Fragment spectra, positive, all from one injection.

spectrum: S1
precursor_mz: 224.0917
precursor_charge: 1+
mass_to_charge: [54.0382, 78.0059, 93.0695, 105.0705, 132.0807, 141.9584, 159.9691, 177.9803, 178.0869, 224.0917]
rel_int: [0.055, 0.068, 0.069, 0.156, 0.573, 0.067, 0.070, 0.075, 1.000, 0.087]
ann: [null, null, "C7H9+", "C8H9+", "C9H10N+ (loss of C2H4O4)", null, null, null, "C10H12NO2+ (loss of CH2O2)", "C11H14NO4+ (precursor)"]
Interpretation: Tentatively 2-(carboxymethylamino)-3-phenylpropanoic acid, O=C(O)CNC(Cc1ccccc1)C(=O)O (C11H13NO4, [M+H]+). Estimated probability 0.51. Eluted at 5.1 min.
Candidates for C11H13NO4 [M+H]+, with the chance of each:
- 2-(carboxymethylamino)-3-phenylpropanoic acid, O=C(O)CNC(Cc1ccccc1)C(=O)O, p=0.51
- something else, p=0.49

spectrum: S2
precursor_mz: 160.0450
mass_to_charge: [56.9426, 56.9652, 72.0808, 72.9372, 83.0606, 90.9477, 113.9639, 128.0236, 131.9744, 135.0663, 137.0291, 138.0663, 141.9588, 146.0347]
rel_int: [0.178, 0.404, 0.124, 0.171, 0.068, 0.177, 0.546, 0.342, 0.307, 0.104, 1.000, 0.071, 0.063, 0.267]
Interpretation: Unknown. Eluted at 5.3 min.

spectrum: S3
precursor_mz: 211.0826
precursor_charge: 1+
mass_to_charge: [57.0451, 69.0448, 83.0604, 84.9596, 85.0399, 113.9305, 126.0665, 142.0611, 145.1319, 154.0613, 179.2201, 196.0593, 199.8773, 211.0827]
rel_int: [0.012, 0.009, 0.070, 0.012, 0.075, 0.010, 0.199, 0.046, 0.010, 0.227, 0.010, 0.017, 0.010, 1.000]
ann: ["C2H5N2+", "C3H5N2+", "C4H7N2+", null, "C3H5N2O+", null, "C5H8N3O+ (loss of C3H3NO2)", "C5H8N3O2+ (loss of C3H3NO)", null, "C6H8N3O2+ (loss of C2H3NO)", null, null, null, "C8H11N4O3+ (precursor)"]
Interpretation: Tentatively 1,3,7-trimethyluric acid, Cn1c(=O)c2c(nc(O)n2C)n(C)c1=O (C8H10N4O3, [M+H]+). Likely class: Imidazopyrimidines. Estimated probability 0.52. Eluted at 6.0 min.
Candidates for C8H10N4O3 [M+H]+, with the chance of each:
- 1,3,7-trimethyluric acid, Cn1c(=O)c2c(nc(O)n2C)n(C)c1=O, p=0.52
- 1,7,9-trimethyl-3H-purine-2,6,8-trione, Cn1c(=O)[nH]c2c(c1=O)n(C)c(=O)n2C, p=0.15
- 1,3,9-trimethyluric acid, Cn1c(=O)c2[nH]c(=O)n(C)c2n(C)c1=O, p=0.11
- something else, p=0.22

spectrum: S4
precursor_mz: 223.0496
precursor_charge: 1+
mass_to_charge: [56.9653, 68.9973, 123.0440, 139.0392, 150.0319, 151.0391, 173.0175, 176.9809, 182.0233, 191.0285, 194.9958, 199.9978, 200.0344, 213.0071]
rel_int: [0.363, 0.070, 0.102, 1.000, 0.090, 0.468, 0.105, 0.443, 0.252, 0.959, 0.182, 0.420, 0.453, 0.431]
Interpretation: Unassigned. Eluted at 6.1 min.

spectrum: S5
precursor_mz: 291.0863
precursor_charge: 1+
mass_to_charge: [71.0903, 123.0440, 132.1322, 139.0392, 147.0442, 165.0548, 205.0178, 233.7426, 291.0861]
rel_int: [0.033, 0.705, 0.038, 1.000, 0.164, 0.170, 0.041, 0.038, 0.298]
ann: [null, "C7H7O2+", null, "C7H7O3+", "C9H7O2+", "C9H9O3+", null, null, "C15H15O6+ (precursor)"]
Interpretation: Likely epicatechin, Oc1cc(O)c2c(c1)OC(c1ccc(O)c(O)c1)C(O)C2 or a close isomer (C15H14O6, [M+H]+). Estimated probability 0.85. Eluted at 6.6 min.
Candidates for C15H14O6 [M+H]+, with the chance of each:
- epicatechin, Oc1cc(O)c2c(c1)OC(c1ccc(O)c(O)c1)C(O)C2, p=0.41
- something else, p=0.59

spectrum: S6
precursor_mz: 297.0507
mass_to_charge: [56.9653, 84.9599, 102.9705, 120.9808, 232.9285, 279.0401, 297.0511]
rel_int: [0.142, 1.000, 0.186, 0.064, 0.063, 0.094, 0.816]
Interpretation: Reads as inorganic or metal-containing ion. Estimated probability 0.80. Eluted at 7.0 min.

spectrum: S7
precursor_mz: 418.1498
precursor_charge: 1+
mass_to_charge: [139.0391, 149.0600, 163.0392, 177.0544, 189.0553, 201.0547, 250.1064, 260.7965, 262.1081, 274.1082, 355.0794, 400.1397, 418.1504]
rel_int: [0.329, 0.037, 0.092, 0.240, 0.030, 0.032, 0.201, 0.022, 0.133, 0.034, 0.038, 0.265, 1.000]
ann: ["C7H7O3+", "C9H9O2+", "C9H7O3+", "C10H9O3+", "C11H9O3+", "C12H9O3+", null, null, "C14H16NO4+", "C15H16NO4+", null, "C21H22NO7+ (loss of H2O)", "C21H24NO8+ (precursor)"]
Interpretation: Likely CCN1C(=O)CCC1c1c(O)cc(O)c2c1OC(c1cc(O)c(O)c(O)c1)C(O)C2 or a close isomer (C21H23NO8, [M+H]+). Estimated probability 0.88. Eluted at 8.8 min.
Candidates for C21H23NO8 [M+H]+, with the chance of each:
- CCN1C(=O)CCC1c1c(O)cc(O)c2c1OC(c1cc(O)c(O)c(O)c1)C(O)C2, p=0.37
- something else, p=0.63

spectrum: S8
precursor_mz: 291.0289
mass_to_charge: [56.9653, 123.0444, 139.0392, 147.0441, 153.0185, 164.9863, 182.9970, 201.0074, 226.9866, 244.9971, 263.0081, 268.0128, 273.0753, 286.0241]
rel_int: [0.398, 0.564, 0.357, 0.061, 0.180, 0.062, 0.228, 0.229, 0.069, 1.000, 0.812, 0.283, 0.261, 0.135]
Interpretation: Small ions: 139.0392 C7H7O3+, 123.0444 C7H7O2+. Eluted at 12.4 min.

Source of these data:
Instrument: Thermo Q-Exactive Focus
Run type: pooled QC
Study: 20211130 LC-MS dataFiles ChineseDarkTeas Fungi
Keywords: Chinese dark teas, fungi
Repository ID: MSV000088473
